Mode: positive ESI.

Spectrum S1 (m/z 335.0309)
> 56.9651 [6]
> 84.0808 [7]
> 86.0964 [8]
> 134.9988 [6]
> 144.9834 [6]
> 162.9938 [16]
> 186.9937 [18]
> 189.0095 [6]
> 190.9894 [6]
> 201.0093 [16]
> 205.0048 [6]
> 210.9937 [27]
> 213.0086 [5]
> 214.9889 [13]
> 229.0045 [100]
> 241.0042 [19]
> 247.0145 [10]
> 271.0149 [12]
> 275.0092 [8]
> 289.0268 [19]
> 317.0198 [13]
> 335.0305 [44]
Precursor loses H2O to 317.0198, CH2O2 to 289.0268, CH2O2 + H2O to 271.0149. Ranked ion formulas (unconfirmed): C9H16KN2O7S+ 0.57. The first would be C9H16N2O7S as [M+K]+. Assuming C9H16KN2O7S+: peaks explained: 317.0198 C9H14KN2O6S+, 275.0092 C7H12KN2O5S+, 271.0149 C8H12KN2O4S+, 247.0145 C6H12KN2O4S+, 241.0042 C7H10KN2O3S+, 229.0045 C6H10KN2O3S+, 214.9889 C5H8KN2O3S+, 213.0086 C6H10KN2O2S+, 210.9937 C6H8KN2O2S+, 205.0048 C4H10KN2O3S+, 201.0093 C5H10KN2O2S+, 190.9894 C3H8KN2O3S+, 189.0095 C4H10KN2O2S+, 186.9937 C4H8KN2O2S+, 162.9938 C2H8KN2O2S+, 144.9834 C2H6KN2OS+, 86.0964 C5H12N+, 84.0808 C5H10N+. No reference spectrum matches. RT = 0.4 min

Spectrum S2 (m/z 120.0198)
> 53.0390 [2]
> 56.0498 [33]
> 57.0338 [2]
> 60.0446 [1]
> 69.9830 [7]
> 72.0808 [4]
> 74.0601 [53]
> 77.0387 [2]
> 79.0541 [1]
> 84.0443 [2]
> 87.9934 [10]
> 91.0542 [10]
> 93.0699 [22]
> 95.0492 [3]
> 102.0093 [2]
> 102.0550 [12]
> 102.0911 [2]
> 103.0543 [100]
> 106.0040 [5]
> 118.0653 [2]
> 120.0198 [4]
Precursor loses CH4O to 87.9934. Fragments with one fitting formula: 56.0498 C3H6N+. No confident formula. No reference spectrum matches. RT = 0.4 min

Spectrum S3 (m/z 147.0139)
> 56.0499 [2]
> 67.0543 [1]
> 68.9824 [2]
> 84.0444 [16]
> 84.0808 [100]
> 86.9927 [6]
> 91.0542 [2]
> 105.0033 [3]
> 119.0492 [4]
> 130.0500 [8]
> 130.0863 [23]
No confident formula. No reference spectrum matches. RT = 0.4 min

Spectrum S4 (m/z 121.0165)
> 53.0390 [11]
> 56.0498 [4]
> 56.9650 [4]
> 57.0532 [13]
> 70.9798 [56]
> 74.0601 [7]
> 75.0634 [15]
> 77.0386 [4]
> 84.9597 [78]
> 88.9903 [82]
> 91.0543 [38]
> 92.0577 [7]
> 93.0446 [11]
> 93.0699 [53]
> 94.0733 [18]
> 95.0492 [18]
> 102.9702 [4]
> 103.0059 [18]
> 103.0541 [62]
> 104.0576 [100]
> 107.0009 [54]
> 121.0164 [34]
Precursor loses H2O to 103.0059, CH4O to 88.9903. No confident formula. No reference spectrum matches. RT = 0.4 min

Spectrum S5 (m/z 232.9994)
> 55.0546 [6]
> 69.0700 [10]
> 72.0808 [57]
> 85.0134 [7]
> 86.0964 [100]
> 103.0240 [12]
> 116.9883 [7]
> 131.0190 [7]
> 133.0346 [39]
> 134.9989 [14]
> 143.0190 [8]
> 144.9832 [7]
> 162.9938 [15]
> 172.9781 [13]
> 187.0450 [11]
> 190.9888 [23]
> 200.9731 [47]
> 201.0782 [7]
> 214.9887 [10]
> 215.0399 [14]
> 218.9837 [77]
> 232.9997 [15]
Precursor loses CH4O to 200.9731, C2H2O to 190.9888, C2H4O2 to 172.9781. No confident formula. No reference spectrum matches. RT = 0.4 min

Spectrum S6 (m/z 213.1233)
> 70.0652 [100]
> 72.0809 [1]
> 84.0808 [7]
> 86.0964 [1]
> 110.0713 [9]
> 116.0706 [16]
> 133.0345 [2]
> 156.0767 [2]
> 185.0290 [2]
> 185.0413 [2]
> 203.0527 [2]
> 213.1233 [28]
Likely Pro-Pro, O=C(O)C1CCCN1C(=O)C1CCCN1 or a close isomer (C10H16N2O3, [M+H]+). Class: Carboxylic acids and derivatives. Estimated probability 0.76. RT = 0.4 min.
Fragment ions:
  70.0652 C4H8N+ (C6H9NO3 lost)
  84.0808 C5H10N+ (C5H7NO3 lost)
  116.0706 C5H10NO2+ (C5H7NO lost)
  213.1233 precursor
Candidates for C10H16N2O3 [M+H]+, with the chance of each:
  0.76 Pro-Pro, O=C(O)C1CCCN1C(=O)C1CCCN1
  0.24 other

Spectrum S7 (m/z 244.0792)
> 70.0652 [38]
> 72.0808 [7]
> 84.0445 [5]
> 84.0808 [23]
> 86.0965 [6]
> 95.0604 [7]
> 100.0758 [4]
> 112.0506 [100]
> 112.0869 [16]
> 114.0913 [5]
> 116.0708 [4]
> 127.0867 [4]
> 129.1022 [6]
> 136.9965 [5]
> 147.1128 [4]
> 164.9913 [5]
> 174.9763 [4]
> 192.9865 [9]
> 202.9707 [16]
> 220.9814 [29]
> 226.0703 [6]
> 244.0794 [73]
Best ion formula, uncertain: C8H15NNaO6+. RT = 0.4 min

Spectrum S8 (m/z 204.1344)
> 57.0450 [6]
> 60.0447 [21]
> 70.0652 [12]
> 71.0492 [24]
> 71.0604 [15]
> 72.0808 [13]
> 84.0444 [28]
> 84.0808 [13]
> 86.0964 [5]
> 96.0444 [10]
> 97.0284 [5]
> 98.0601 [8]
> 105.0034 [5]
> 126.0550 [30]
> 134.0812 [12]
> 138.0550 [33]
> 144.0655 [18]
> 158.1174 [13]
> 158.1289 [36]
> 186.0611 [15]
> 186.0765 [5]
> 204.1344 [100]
Ion C8H18N3O3+, likely [M+H]+ of C8H17N3O3; structure open. Estimated probability 0.85. RT = 0.5 min.
Fragment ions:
  57.0450 C2H5N2+ (C6H13NO3 lost)
  60.0447 C2H6NO+ (C6H12N2O2 lost)
  70.0652 C4H8N+ (C4H10N2O3 lost)
  71.0492 C4H7O+ (C4H11N3O2 lost)
  71.0604 C3H7N2+ (C5H11NO3 lost)
  72.0808 C4H10N+ (C4H8N2O3 lost)
  84.0444 C4H6NO+ (C4H12N2O2 lost)
  84.0808 C5H10N+ (C3H8N2O3 lost)
  86.0964 C5H12N+ (C3H6N2O3 lost)
  96.0444 C5H6NO+ (C3H12N2O2 lost)
  97.0284 C5H5O2+ (C3H13N3O lost)
  98.0601 C5H8NO+ (C3H10N2O2 lost)
  126.0550 C6H8NO2+ (C2H10N2O lost)
  134.0812 C5H12NO3+ (C3H6N2 lost)
  144.0655 C6H10NO3+ (C2H8N2 lost)
  158.1289 C7H16N3O+ (CH2O2 lost)
  204.1344 precursor
Candidates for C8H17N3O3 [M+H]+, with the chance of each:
  0.15 CN=C(NC)NCCCC(O)C(=O)O (in silico)
  0.85 other

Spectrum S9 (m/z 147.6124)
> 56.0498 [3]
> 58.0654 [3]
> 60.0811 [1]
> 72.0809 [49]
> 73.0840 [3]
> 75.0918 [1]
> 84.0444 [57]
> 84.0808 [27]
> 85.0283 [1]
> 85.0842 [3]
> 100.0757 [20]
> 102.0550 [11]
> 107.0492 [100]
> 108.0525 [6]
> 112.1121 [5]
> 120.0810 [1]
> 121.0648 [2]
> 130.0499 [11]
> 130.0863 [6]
No confident formula. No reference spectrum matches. RT = 0.6 min

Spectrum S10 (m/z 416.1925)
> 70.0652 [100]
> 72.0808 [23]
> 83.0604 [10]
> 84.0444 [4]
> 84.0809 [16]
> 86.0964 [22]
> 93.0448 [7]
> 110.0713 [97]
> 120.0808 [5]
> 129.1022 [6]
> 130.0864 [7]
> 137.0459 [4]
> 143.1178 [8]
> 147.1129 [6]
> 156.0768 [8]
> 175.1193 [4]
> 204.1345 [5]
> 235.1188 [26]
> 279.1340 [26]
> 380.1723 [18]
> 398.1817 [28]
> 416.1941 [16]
[M+H]+ of C20H25N5O5; a weak lead is NC(Cc1cnc[nH]1)C(=O)N1CCCC1C(=O)NC(Cc1ccc(O)cc1)C(=O)O or something close to it. Estimated probability 0.68. RT = 0.6 min.
Fragment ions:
  70.0652 C4H8N+
  72.0808 C4H10N+
  83.0604 C4H7N2+
  84.0444 C4H6NO+
  84.0809 C5H10N+
  86.0964 C5H12N+
  93.0448 C5H5N2+
  110.0713 C5H8N3+
  120.0808 C8H10N+
  129.1022 C6H13N2O+
  130.0864 C6H12NO2+
  137.0459 C5H5N4O+
  143.1178 C7H15N2O+
  147.1129 C6H15N2O2+
  156.0768 C6H10N3O2+
  175.1193 C6H15N4O2+
  204.1345 C8H18N3O3+
  235.1188 C11H15N4O2+ (C9H11NO3 lost)
  279.1340 C14H19N2O4+ (C6H7N3O lost)
  380.1723 C20H22N5O3+ (2 H2O lost)
  398.1817 C20H24N5O4+ (H2O lost)
  416.1941 precursor
Candidates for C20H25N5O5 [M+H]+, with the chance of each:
  0.68 NC(Cc1cnc[nH]1)C(=O)N1CCCC1C(=O)NC(Cc1ccc(O)cc1)C(=O)O
  0.03 O=C(O)C(Cc1ccc(O)cc1)NC(=O)C(Cc1cnc[nH]1)NC(=O)C1CCCN1
  0.29 other

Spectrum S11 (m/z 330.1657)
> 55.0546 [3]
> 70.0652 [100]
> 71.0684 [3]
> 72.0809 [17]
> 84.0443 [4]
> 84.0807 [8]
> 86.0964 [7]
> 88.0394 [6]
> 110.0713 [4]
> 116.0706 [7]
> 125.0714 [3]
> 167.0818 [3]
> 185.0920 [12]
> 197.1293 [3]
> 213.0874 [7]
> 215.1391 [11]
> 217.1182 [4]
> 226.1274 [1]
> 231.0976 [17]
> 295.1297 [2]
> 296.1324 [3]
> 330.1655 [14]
[M+H]+ of C14H23N3O6; a weak lead is Asp-Pro-Val, CC(C)C(NC(=O)C1CCCN1C(=O)C(N)CC(=O)O)C(=O)O or something close to it. Class: Carboxylic acids and derivatives. Estimated probability 0.65. RT = 0.7 min.
Fragment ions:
  70.0652 C4H8N+
  72.0809 C4H10N+
  84.0807 C5H10N+
  86.0964 C5H12N+
  88.0394 C3H6NO2+
  110.0713 C5H8N3+
  116.0706 C5H10NO2+
  185.0920 C8H13N2O3+ (C6H11NO3 lost)
  213.0874 C9H13N2O4+ (C5H11NO2 lost)
  215.1391 C10H19N2O3+ (C4H5NO3 lost)
  231.0976 C9H15N2O5+ (C5H9NO lost)
  330.1655 precursor
Candidates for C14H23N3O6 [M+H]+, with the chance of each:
  0.65 Asp-Pro-Val, CC(C)C(NC(=O)C1CCCN1C(=O)C(N)CC(=O)O)C(=O)O
  0.35 other

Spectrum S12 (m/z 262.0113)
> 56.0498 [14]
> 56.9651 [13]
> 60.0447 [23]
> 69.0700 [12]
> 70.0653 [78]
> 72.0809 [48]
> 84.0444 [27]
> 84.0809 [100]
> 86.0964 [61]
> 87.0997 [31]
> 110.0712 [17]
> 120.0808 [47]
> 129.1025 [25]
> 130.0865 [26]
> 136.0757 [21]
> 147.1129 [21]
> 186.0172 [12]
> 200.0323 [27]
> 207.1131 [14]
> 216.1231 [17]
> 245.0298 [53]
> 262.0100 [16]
Fragments with one fitting formula: 110.0712 C5H8N3+, 84.0444 C4H6NO+, 70.0653 C4H8N+, 60.0447 C2H6NO+, 56.0498 C3H6N+. No confident formula. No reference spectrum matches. RT = 0.7 min

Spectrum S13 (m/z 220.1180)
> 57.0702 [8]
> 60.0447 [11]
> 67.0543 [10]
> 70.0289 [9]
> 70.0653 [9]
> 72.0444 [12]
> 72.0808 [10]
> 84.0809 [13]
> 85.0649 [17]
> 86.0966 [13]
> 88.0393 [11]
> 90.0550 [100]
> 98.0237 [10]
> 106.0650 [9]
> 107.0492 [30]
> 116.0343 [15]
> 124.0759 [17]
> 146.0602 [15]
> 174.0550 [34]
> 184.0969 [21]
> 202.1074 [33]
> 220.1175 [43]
[M+H]+ of C9H17NO5, probably pantothenic acid, CC(C)(CO)C(O)C(=O)NCCC(=O)O. Estimated probability 0.81. RT = 0.8 min.
Fragment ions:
  57.0702 C4H9+ (C5H9NO5 lost)
  60.0447 C2H6NO+ (C7H12O4 lost)
  67.0543 C5H7+ (C4H11NO5 lost)
  70.0289 C3H4NO+ (C6H14O4 lost)
  70.0653 C4H8N+ (C5H10O5 lost)
  72.0444 C3H6NO+ (C6H12O4 lost)
  72.0808 C4H10N+ (C5H8O5 lost)
  84.0809 C5H10N+ (C4H8O5 lost)
  85.0649 C5H9O+ (C4H9NO4 lost)
  86.0966 C5H12N+ (C4H6O5 lost)
  88.0393 C3H6NO2+ (C6H12O3 lost)
  90.0550 C3H8NO2+ (C6H10O3 lost)
  98.0237 C4H4NO2+ (C5H14O3 lost)
  106.0650 C7H8N+ (C2H10O5 lost)
  107.0492 C7H7O+ (C2H11NO4 lost)
  116.0343 C4H6NO3+ (piece *C(=O)NCCC(=O)O)
  124.0759 C7H10NO+ (C2H8O4 lost)
  184.0969 C9H14NO3+ (2 H2O lost)
  202.1074 C9H16NO4+ (H2O lost)
  220.1175 precursor
Candidates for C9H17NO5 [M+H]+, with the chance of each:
  0.81 pantothenic acid, CC(C)(CO)C(O)C(=O)NCCC(=O)O
  0.19 other

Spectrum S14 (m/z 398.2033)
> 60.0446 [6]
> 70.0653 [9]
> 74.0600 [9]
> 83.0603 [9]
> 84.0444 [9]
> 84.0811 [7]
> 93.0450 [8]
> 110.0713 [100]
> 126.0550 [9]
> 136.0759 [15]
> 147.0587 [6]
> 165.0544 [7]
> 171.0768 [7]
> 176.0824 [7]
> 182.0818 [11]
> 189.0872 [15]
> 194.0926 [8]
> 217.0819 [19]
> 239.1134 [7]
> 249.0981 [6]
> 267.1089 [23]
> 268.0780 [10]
Ion C17H28N5O6+, likely [M+H]+ of C17H27N5O6; structure open. Class: Polypeptides. Estimated probability 0.99. RT = 0.9 min.
Fragment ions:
  60.0446 C2H6NO+
  70.0653 C4H8N+
  74.0600 C3H8NO+
  83.0603 C4H7N2+
  84.0444 C4H6NO+
  84.0811 C5H10N+
  93.0450 C5H5N2+
  110.0713 C5H8N3+
  126.0550 C6H8NO2+
  136.0759 C8H10NO+
  165.0544 C9H9O3+
  171.0768 C7H11N2O3+
  176.0824 C9H10N3O+
  182.0818 C9H12NO3+
  189.0872 C7H13N2O4+
  194.0926 C9H12N3O2+
  217.0819 C8H13N2O5+ (C9H15N3O lost)
  239.1134 C10H15N4O3+ (C7H13NO3 lost)
  249.0981 C11H13N4O3+ (C6H15NO3 lost)
  267.1089 C11H15N4O4+ (C6H13NO2 lost)
Candidates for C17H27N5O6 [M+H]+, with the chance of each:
  0.08 CCC(C)C(NC(=O)C(CCC(=O)O)NC(=O)C(N)Cc1cnc[nH]1)C(=O)O
  0.06 CC(C)CC(NC(=O)C(CCC(=O)O)NC(=O)C(N)Cc1cnc[nH]1)C(=O)O
  0.86 other

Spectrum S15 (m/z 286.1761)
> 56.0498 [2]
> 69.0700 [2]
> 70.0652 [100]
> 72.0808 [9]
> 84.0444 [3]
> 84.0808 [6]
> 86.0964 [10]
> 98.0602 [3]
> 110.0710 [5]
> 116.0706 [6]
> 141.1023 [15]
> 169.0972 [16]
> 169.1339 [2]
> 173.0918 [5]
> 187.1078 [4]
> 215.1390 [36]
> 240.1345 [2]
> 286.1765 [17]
[M+H]+ of C13H23N3O4; a weak lead is Ala-Pro-Val, CC(N)C(=O)N1CCCC1C(=O)NC(C(=O)O)C(C)C or something close to it. Estimated probability 0.52. RT = 1.0 min.
Fragment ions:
  70.0652 C4H8N+
  72.0808 C4H10N+
  84.0808 C5H10N+
  86.0964 C5H12N+
  110.0710 C5H8N3+ (C8H16O4 lost)
  116.0706 C5H10NO2+ (C8H14N2O2 lost)
  141.1023 C7H13N2O+ (C6H11NO3 lost)
  169.0972 C8H13N2O2+ (C5H11NO2 lost)
  173.0918 C7H13N2O3+ (C6H11NO lost)
  215.1390 C10H19N2O3+ (C3H5NO lost)
  286.1765 precursor
Candidates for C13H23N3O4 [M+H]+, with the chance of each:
  0.52 Ala-Pro-Val, CC(N)C(=O)N1CCCC1C(=O)NC(C(=O)O)C(C)C
  0.48 other

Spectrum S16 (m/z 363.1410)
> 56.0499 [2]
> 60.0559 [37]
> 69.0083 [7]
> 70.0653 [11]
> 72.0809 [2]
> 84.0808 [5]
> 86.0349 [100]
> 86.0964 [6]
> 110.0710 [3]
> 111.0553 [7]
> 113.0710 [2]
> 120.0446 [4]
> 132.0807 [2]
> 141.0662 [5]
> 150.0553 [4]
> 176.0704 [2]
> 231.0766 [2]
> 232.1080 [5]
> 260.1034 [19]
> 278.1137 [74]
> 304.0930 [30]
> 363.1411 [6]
Fragments with one fitting formula: 141.0662 C6H9N2O2+, 111.0553 C5H7N2O+, 86.0964 C5H12N+, 70.0653 C4H8N+, 69.0083 C2HN2O+. Ranked ion formulas (unconfirmed): C15H19N6O5+ 0.50. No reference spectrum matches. RT = 1.5 min

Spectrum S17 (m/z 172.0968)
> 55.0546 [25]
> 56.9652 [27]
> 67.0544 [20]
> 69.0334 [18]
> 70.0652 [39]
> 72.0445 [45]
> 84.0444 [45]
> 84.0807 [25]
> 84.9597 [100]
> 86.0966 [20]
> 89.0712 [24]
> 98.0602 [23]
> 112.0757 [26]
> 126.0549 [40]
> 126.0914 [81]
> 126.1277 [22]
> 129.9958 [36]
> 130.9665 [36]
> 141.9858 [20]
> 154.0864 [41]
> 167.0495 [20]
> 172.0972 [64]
Ion C8H14NO3+, likely [M+H]+ of C8H13NO3; structure open. Estimated probability 0.90. RT = 1.8 min.
Fragment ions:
  55.0546 C4H7+ (C4H7NO3 lost)
  67.0544 C5H7+ (C3H7NO3 lost)
  69.0334 C4H5O+ (C4H9NO2 lost)
  70.0652 C4H8N+ (C4H6O3 lost)
  72.0445 C3H6NO+ (C5H8O2 lost)
  84.0444 C4H6NO+ (C4H8O2 lost)
  84.0807 C5H10N+ (C3H4O3 lost)
  86.0966 C5H12N+ (C3H2O3 lost)
  98.0602 C5H8NO+ (C3H6O2 lost)
  112.0757 C6H10NO+ (C2H4O2 lost)
  126.0549 C6H8NO2+ (C2H6O lost)
  126.0914 C7H12NO+ (CH2O2 lost)
  154.0864 C8H12NO2+ (H2O lost)
  172.0972 precursor
Candidates, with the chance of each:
  0.07 1,7.alpha.-Diepialexine, OCC1C(O)C(O)C2C(O)CCN12 as [M+H-H2O]+
  0.03 6,7-dihydroxy-8-methyl-8-azabicyclo[3.2.1]octan-3-one, CN1C2CC(=O)CC1C(O)C2O as [M+H]+
  0.90 other

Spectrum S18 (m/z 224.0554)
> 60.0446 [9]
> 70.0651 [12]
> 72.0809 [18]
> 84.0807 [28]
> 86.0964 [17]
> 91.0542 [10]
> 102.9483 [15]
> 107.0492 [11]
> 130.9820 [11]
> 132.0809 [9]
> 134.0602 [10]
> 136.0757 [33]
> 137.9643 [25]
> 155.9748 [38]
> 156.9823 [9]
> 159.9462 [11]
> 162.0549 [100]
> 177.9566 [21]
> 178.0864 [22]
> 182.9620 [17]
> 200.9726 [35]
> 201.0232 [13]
Ion C10H10NO5+, likely [M+H]+ of C10H9NO5; structure open. RT = 1.8 min

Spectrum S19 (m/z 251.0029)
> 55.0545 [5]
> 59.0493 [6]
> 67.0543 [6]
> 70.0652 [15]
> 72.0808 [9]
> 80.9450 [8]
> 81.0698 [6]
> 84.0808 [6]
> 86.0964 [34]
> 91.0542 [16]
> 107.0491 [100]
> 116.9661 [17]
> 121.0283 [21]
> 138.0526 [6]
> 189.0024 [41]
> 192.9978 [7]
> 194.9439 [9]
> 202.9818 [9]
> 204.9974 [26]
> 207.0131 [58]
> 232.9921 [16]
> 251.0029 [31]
Precursor loses H2O to 232.9921, CO2 to 207.0131, CH2O2 to 204.9974. No confident formula. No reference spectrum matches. RT = 1.9 min

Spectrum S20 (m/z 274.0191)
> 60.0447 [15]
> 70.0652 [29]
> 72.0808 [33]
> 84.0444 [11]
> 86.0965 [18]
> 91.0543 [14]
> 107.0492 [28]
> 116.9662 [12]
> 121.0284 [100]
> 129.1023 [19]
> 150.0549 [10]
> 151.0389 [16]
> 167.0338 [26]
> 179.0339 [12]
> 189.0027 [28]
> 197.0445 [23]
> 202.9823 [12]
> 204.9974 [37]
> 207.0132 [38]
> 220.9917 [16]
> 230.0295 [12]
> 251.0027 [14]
Precursor loses CO2 to 230.0295. Ranked ion formulas (unconfirmed): C9H8NO9+ 0.53. Assuming C9H8NO9+: peaks explained: 230.0295 C8H8NO7+, 207.0132 C6H7O8+, 204.9974 C6H5O8+, 189.0027 C6H5O7+, 167.0338 C8H7O4+, 121.0284 C7H5O2+. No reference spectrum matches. RT = 1.9 min

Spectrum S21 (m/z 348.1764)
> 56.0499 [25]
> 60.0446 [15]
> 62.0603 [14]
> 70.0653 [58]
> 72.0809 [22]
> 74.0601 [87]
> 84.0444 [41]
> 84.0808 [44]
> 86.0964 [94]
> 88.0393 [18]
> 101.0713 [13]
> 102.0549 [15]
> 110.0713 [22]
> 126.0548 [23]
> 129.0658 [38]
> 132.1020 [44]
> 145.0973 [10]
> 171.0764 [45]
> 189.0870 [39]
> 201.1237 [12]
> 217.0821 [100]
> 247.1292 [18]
[M+H]+ of C14H25N3O7; a weak lead is Thr-Asp-Ile, CCC(C)C(NC(=O)C(CC(=O)O)NC(=O)C(N)C(C)O)C(=O)O or something close to it. Estimated probability 0.52. RT = 2.3 min.
Fragment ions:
  56.0499 C3H6N+
  60.0446 C2H6NO+
  62.0603 C2H8NO+
  70.0653 C4H8N+
  72.0809 C4H10N+
  74.0601 C3H8NO+
  84.0444 C4H6NO+
  84.0808 C5H10N+
  86.0964 C5H12N+
  88.0393 C3H6NO2+
  101.0713 C4H9N2O+
  102.0549 C4H8NO2+
  110.0713 C5H8N3+
  126.0548 C6H8NO2+
  129.0658 C5H9N2O2+
  132.1020 C6H14NO2+
  145.0973 C6H13N2O2+
  171.0764 C7H11N2O3+ (C7H15NO4 lost)
  189.0870 C7H13N2O4+ (C7H13NO3 lost)
  201.1237 C9H17N2O3+ (C5H9NO4 lost)
  217.0821 C8H13N2O5+ (C6H13NO2 lost)
  247.1292 C10H19N2O5+ (C4H7NO2 lost)
Candidates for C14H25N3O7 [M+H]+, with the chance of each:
  0.29 Thr-Asp-Ile, CCC(C)C(NC(=O)C(CC(=O)O)NC(=O)C(N)C(C)O)C(=O)O
  0.10 Thr-Asp-Leu, CC(C)CC(NC(=O)C(CC(=O)O)NC(=O)C(N)C(C)O)C(=O)O
  0.61 other

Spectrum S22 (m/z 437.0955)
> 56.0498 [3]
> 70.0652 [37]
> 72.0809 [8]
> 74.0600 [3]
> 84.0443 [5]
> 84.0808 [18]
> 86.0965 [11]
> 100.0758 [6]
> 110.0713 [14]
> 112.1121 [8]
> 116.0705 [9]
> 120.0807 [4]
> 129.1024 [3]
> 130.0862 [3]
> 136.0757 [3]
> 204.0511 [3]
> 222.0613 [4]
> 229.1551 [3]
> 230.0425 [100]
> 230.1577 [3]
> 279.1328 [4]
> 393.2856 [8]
Ranked ion formulas (unconfirmed): C15H22N2O11P+ 0.62. The first would be C15H21N2O11P as [M+H]+. Assuming C15H22N2O11P+: fragments: 230.0425 C5H13NO7P+, 116.0705 C5H10NO2+, 112.1121 C7H14N+, 100.0758 C5H10NO+, 86.0965 C5H12N+, 84.0808 C5H10N+, 84.0443 C4H6NO+, 72.0809 C4H10N+, 70.0652 C4H8N+. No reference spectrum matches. RT = 2.4 min

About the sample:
Organism or sample type: Mus musculus
Instrument: Q Exactive
Time: 89 days post infection
Method: reverse phase C8, positive ESI, Q Exactive Plus, ddMS2
Treatment: uninfected control
Material: colon contents
Dataset: Mice GIMap Large-Intestine Positive
